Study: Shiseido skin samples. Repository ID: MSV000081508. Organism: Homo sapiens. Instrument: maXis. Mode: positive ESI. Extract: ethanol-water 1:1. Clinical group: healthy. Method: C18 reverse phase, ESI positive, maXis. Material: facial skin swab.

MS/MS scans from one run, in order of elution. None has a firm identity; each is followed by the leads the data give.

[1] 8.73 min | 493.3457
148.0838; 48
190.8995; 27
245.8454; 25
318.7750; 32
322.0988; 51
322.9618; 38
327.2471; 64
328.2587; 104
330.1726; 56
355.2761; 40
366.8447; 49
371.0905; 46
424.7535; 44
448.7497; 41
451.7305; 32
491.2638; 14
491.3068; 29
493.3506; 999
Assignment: Best ion formula, uncertain: C27H50NaO6+. A better scan would help confirm this.

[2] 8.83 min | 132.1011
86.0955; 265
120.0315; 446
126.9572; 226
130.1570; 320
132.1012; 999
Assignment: Best ion formula, uncertain: C6H14NO2+.

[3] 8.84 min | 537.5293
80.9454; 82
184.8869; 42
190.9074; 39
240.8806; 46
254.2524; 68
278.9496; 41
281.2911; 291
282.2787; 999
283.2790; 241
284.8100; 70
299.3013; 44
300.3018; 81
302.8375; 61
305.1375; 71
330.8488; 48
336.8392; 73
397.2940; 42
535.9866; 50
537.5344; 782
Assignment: Likely formula C34H68N2O2 ([M+H]+, ion C34H69N2O2+). A better scan would help confirm this. Estimated probability 0.85.
Fragment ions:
- m/z 282.2787 C18H36NO+
- m/z 537.5344 precursor
Chance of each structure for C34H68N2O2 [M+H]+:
- N-[2-(hexadecanoylamino)ethyl]hexadecanamide, CCCCCCCCCCCCCCCC(=O)NCCNC(=O)CCCCCCCCCCCCCCC: 0.48
- 2-hexyl-N-[2-(2-hexyldecanoylamino)ethyl]decanamide, CCCCCCCCC(CCCCCC)C(=O)NCCNC(=O)C(CCCCCC)CCCCCCCC: 0.03
- something else: 0.49

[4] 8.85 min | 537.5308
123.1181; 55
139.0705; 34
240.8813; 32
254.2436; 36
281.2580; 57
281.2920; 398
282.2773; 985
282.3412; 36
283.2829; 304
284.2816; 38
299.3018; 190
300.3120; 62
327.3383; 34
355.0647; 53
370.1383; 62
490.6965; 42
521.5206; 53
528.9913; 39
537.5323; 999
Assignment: Tentatively N-[2-(hexadecanoylamino)ethyl]hexadecanamide, CCCCCCCCCCCCCCCC(=O)NCCNC(=O)CCCCCCCCCCCCCCC or a related isomer (C34H68N2O2, [M+H]+). A better scan would help confirm this. Estimated probability 0.56.
Fragment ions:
- m/z 123.1181 C9H15+
- m/z 281.2580 C17H33N2O+
- m/z 282.2773 C18H36NO+
- m/z 537.5323 precursor
Chance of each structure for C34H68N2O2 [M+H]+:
- N-[2-(hexadecanoylamino)ethyl]hexadecanamide, CCCCCCCCCCCCCCCC(=O)NCCNC(=O)CCCCCCCCCCCCCCC: 0.56
- 2-hexyl-N-[2-(2-hexyldecanoylamino)ethyl]decanamide, CCCCCCCCC(CCCCCC)C(=O)NCCNC(=O)C(CCCCCC)CCCCCCCC: 0.03
- something else: 0.41

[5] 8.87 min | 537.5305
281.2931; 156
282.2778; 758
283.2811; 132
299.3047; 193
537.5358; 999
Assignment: Tentatively N-[2-(hexadecanoylamino)ethyl]hexadecanamide, CCCCCCCCCCCCCCCC(=O)NCCNC(=O)CCCCCCCCCCCCCCC or a related isomer (C34H68N2O2, [M+H]+). Estimated probability 0.66.
Fragment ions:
- m/z 281.2931 C18H37N2+
- m/z 282.2778 C18H36NO+
- m/z 299.3047 C18H39N2O+
- m/z 537.5358 precursor
Chance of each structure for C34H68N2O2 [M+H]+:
- N-[2-(hexadecanoylamino)ethyl]hexadecanamide, CCCCCCCCCCCCCCCC(=O)NCCNC(=O)CCCCCCCCCCCCCCC: 0.66
- something else: 0.34

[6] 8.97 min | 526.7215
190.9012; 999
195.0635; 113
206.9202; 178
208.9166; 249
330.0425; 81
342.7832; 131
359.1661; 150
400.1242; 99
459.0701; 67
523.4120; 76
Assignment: Likely inorganic or metal-containing ion. A better scan would help confirm this. Estimated probability 0.70.

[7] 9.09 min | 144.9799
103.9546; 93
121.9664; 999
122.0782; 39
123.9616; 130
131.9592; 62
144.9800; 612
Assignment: Likely inorganic or metal-containing ion. Estimated probability 0.80.

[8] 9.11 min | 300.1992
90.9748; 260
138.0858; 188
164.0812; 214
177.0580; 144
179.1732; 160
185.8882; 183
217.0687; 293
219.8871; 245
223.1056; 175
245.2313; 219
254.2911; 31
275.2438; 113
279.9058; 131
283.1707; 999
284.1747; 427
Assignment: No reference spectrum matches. Ranked ion formulas (unconfirmed): C19H26NO2+ (23% of fragment height). Mass differences fit NH3 to 283.1707.

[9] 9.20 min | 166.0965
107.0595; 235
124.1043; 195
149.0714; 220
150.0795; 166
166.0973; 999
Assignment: Best ion formula, uncertain: C8H12N3O+. Estimated probability 0.52.
Fragment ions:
- m/z 107.0595 C6H7N2+ loss of C2H5NO
- m/z 149.0714 C8H9N2O+ loss of NH3
- m/z 166.0973 precursor
Chance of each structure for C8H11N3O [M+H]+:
- CC1=C(C=O)C=CN(N)C1=CN: 0.11
- something else: 0.89

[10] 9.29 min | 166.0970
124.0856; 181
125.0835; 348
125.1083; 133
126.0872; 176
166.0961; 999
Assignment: Likely formula C8H11N3O ([M+H]+, ion C8H12N3O+). A better scan would help confirm this. Estimated probability 0.77.
Fragment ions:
- m/z 124.0856 C6H10N3+ loss of C2H2O
- m/z 166.0961 precursor
Chance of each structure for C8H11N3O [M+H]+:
- N-(2,5-dimethylpyrimidin-4-yl)acetamide, CC(=O)Nc1nc(C)ncc1C (in silico): 0.07
- CC(=O)Nc1cnc(C)nc1C (in silico): 0.03
- CC(=O)Nc1nc(C)cnc1C (in silico): 0.03
- something else: 0.87

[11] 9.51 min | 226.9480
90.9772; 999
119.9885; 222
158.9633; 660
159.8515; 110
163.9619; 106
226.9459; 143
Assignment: Likely inorganic or metal-containing ion. A better scan would help confirm this. Estimated probability 0.77.

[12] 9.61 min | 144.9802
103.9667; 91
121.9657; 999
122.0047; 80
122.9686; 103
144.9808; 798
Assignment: Likely inorganic or metal-containing ion. A better scan would help confirm this. Estimated probability 0.76.

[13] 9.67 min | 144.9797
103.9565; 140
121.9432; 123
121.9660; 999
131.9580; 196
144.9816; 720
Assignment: Likely inorganic or metal-containing ion. A better scan would help confirm this. Estimated probability 0.73.

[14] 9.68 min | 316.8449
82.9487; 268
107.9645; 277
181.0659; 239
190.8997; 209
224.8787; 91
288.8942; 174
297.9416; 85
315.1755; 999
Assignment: Likely inorganic or metal-containing ion. A better scan would help confirm this. Estimated probability 0.67.

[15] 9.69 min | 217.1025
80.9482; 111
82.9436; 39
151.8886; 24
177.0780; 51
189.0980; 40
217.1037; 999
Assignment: Likely inorganic or metal-containing ion. A better scan would help confirm this. Estimated probability 0.59.
